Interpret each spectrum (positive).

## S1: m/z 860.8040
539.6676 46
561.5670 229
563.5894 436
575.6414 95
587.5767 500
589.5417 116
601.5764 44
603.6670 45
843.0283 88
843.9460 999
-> Ion formula probably C55H106NO5+. A better scan would help confirm this. RT = 71.5 min

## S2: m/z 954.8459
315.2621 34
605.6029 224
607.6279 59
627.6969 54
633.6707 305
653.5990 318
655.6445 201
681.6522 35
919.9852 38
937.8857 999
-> Ion formula probably C61H112NO6+. A better scan would help confirm this. RT = 71.6 min

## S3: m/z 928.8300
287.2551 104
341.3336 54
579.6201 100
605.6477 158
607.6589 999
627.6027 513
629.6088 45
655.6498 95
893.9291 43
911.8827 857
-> Ion formula probably C59H110NO6+. RT = 71.6 min

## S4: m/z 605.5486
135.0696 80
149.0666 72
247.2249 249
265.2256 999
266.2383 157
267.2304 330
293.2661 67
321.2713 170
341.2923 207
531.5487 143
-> Ion formula probably C39H73O4+. A better scan would help confirm this. RT = 71.6 min

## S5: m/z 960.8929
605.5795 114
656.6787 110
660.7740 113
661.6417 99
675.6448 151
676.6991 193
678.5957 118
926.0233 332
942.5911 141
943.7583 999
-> Ion formula probably C61H118NO6+. RT = 71.7 min

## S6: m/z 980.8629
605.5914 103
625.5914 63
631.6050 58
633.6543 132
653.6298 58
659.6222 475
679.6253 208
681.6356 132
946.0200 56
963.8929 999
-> Ion formula probably C63H114NO6+. RT = 71.7 min

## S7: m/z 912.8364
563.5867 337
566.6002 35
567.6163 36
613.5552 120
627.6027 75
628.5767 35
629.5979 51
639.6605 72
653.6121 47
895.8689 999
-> Ion formula probably C59H110NO5+. A better scan would help confirm this. Much of the strong signal is not assigned to this ion. RT = 71.9 min

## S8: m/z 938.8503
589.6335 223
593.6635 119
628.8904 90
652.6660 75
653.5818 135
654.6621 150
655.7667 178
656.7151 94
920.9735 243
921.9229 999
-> Ion formula probably C61H112NO5+. This ion alone may not settle the call. RT = 71.9 min

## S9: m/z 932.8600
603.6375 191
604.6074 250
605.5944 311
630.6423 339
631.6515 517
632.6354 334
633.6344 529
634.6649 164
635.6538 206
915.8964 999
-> Ion formula probably C59H114NO6+. A better scan would help confirm this. RT = 72.0 min

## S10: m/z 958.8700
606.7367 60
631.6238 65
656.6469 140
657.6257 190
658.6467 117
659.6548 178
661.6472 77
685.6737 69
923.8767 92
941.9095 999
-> Ion formula probably C61H114NO6+. The selected precursor is its M+2 isotope peak. RT = 72.0 min

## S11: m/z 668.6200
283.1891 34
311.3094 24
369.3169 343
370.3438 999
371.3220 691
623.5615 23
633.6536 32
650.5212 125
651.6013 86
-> Ion formula probably C41H82NO5+. A better scan would help confirm this. Much of the strong signal is not assigned to this ion. RT = 72.0 min

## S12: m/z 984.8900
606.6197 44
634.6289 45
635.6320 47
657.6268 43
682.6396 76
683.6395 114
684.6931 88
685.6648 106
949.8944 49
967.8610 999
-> Ion formula probably C63H118NO6+. A better scan would help confirm this. RT = 72.0 min

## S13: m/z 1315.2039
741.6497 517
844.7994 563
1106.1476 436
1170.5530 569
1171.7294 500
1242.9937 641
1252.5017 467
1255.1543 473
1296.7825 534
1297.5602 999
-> Ion formula probably C90H156NO4+. This ion alone may not settle the call. RT = 72.0 min

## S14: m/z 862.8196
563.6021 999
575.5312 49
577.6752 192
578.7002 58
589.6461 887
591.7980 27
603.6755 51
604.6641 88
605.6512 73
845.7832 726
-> The ion is C55H108NO5+. A better scan would help confirm this. RT = 72.1 min

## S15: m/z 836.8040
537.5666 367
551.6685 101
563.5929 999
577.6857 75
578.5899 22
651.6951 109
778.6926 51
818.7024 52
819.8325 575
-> Ion formula probably C53H106NO5+. RT = 72.1 min

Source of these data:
Species: Mus musculus
Mass spectrometer: LTQ Orbitrap Velos
Study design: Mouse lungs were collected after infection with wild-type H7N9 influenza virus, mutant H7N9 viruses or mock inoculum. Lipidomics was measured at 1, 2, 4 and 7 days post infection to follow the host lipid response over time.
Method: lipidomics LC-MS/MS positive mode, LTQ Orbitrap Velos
Time: 7 days
Material: lung
Data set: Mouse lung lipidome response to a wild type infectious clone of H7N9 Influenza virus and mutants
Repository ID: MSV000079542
